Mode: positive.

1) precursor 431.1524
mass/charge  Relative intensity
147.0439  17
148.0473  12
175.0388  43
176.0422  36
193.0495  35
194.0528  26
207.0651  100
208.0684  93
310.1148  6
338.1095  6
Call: C22H24NO8+; most likely C22H20O8 as [M+NH4]+. No structure assigned. What was isolated is the M+1 isotope of that ion. Confidence 0.85. tR 281 s.

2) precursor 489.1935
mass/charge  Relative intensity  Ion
195.0660  4  C10H11O4+
231.0629  15
235.2050  3
263.0533  11
266.7723  5
329.1562  8
332.1519  4
395.0796  4
471.1269  6
489.1941  100  C20H34NaO12+ (precursor)
Call: C20H34NaO12+; most likely C20H34O12 as [M+Na]+. No structure assigned. This ion alone may not settle the call. Confidence 0.74. tR 204 s.

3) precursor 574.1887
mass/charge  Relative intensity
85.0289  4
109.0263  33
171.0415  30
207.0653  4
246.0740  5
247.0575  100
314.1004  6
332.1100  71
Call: Formula candidates: C26H33NNaO12+, score 0.69. The first would be C26H33NO12 as [M+Na]+. If C26H33NNaO12+: main product ions: 314.1004 C15H17NNaO5+, 247.0575 C11H12NaO5+, 246.0740 C11H13NNaO4+, 171.0415 C9H8NaO2+, 109.0263 C4H6NaO2+, 85.0289 C4H5O2+. tR 193 s.

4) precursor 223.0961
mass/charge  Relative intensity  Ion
103.0544  13  C8H7+ loss of C4H8O4
112.9670  11
131.0490  67  C9H7O+ loss of C3H8O3
140.9616  16
159.0439  39  C10H7O2+ loss of C2H8O2
163.0755  7  C10H11O2+ loss of C2H4O2
177.0544  100  C10H9O3+ loss of C2H6O
191.0339  8
191.0701  55  C11H11O3+ loss of CH4O
223.0955  19  C12H15O4+ (precursor)
Call: C12H15O4+; most likely C12H14O4 as [M+H]+. No structure assigned. Confidence 0.89. tR 373 s.
Possible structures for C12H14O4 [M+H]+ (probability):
dimethyl 2-benzylpropanedioate, COC(=O)C(Cc1ccccc1)C(=O)OC, p=6%
dimethyl 3,3a,6,6a-tetrahydropentalene-1,4-dicarboxylate, COC(=O)C1=CCC2C(C(=O)OC)=CCC12, p=4%
not listed, p=90%

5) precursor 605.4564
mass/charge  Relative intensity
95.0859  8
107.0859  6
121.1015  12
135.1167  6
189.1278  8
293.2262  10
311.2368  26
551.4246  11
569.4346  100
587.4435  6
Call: Composition C40H61O4+; not identified further. tR 659 s.

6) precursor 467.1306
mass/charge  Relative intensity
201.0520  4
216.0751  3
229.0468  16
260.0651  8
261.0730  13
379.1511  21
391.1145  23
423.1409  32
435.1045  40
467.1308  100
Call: C23H24NaO9+; most likely C23H24O9 as [M+Na]+. No structure assigned. tR 305 s.

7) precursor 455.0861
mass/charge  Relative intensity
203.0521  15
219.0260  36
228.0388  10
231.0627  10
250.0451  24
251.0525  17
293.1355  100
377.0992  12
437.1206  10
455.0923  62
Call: No confident match or formula. tR 220 s.

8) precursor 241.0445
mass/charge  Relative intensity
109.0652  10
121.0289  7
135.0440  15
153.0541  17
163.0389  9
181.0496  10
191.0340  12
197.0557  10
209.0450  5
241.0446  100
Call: Losses from the precursor: CO2 to 197.0557. tR 243 s.

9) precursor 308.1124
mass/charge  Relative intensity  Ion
99.0003  5
130.1104  5
176.0342  18  C9H6NO3+ loss of C6H12O3
206.0811  11  C11H12NO3+ loss of C4H6O3
208.0603  100  C10H10NO4+ loss of C5H8O2
220.9050  5
243.0603  4
262.1075  24  C14H16NO4+ loss of CH2O2
290.1003  13
308.1127  71  C15H18NO6+ (precursor)
Call: Tentative composition C15H18NO6+. Confidence 0.81. tR 226 s.

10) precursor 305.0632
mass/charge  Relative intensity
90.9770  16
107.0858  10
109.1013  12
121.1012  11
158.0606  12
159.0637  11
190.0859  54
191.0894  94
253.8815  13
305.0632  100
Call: Tentative composition C13H14NaO7+. This ion alone may not settle the call. tR 217 s.

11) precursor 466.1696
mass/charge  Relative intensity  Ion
105.0338  10  C7H5O+
147.0440  11  C9H7O2+
151.0388  8  C8H7O3+
165.0547  14  C9H9O3+
175.0388  31  C10H7O3+
193.0495  40  C10H9O4+
207.0650  100  C11H11O4+
211.0599  34  C10H11O5+
Call: Tentative composition C22H28NO10+. Confidence 0.65. tR 260 s.

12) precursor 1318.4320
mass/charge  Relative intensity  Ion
147.0442  3
175.0388  17  C10H7O3+
193.0497  12  C10H9O4+
207.0650  100  C11H11O4+
363.0858  4
Call: C68H72NO26+; most likely C34H34O13 as [2M+NH4]+. No structure assigned. This ion alone may not settle the call. Confidence 0.86. tR 340 s.

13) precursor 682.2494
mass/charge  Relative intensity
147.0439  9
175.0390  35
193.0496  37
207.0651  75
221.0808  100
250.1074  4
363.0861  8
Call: Formula candidates: C35H40NO13+, score 0.54. If C35H40NO13+: assigned ions: 363.0861 C21H15O6+, 221.0808 C12H13O4+, 207.0651 C11H11O4+, 193.0496 C10H9O4+, 175.0390 C10H7O3+, 147.0439 C9H7O2+. tR 360 s.

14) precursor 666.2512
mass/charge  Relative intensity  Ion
175.0387  43  C10H7O3+
177.0544  55  C10H9O3+
191.0700  99  C11H11O3+
193.0495  37  C10H9O4+
205.0493  77  C11H9O4+
207.0649  100  C11H11O4+
209.0808  33  C11H13O4+
335.0898  36
351.0850  32
365.1018  72  C21H17O6+
Call: C35H40NO12+; most likely C35H36O12 as [M+NH4]+. No structure assigned. Confidence 0.71. tR 315 s.

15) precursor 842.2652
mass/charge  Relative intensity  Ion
175.0392  22  C10H7O3+
191.0701  100  C11H11O3+
192.0786  9
193.0492  20  C10H9O4+
205.0492  16  C11H9O4+
206.0575  18  C11H10O4+•
207.0649  69  C11H11O4+
337.1049  10
363.0860  19  C21H15O6+
365.1009  25
Call: Tentative composition C44H44NO16+. This ion alone may not settle the call. Confidence 0.57. tR 341 s.

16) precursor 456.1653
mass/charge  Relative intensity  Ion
91.9462  9
173.0232  7
191.0329  10
205.0493  59  C11H9O4+
206.0573  100  C11H10O4+•
207.0650  16  C11H11O4+
244.3096  6
335.0904  6
359.8395  6
411.1078  6  C22H19O8+ loss of C2H7N
Call: Tentative composition C24H26NO8+. This ion alone may not settle the call. Confidence 0.59. tR 314 s.

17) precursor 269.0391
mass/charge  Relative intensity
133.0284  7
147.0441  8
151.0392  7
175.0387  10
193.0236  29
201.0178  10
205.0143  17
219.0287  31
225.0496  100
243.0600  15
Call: Losses from the precursor: CO2 to 225.0496. tR 193 s.

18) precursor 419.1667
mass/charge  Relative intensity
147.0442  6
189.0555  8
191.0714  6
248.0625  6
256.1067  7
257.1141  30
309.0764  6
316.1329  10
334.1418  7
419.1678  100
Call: Tentative composition C20H28NaO8+. tR 208 s.

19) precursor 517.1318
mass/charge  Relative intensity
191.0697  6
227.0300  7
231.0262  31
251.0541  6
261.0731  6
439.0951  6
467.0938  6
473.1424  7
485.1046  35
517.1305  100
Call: Tentative composition C23H26NaO12+. This ion alone may not settle the call. tR 237 s.

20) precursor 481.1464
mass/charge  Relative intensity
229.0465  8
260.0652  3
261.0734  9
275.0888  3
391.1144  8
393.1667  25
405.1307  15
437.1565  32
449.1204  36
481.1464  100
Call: C24H26NaO9+; most likely C24H26O9 as [M+Na]+. No structure assigned. tR 326 s.

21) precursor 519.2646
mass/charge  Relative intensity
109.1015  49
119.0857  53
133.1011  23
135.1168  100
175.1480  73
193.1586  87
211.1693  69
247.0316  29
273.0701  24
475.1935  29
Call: Low-mass fragments fit 135.1168 C10H15+, 133.1011 C10H13+, 119.0857 C9H11+, 109.1015 C8H13+. tR 209 s.

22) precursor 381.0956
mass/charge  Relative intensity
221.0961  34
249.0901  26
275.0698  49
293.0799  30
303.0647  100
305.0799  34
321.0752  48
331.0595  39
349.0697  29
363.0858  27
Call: Tentative composition C21H17O7+. tR 260 s.

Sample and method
Organism: Stachytarpheta cayennensis
Instrument: Q Exactive
Preparation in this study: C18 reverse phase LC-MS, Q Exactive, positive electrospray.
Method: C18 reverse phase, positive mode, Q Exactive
Material: plant
Extract: methanol-water (4:1)
Latitude and longitude as deposited: 21.64 N, 158.06 W
Study: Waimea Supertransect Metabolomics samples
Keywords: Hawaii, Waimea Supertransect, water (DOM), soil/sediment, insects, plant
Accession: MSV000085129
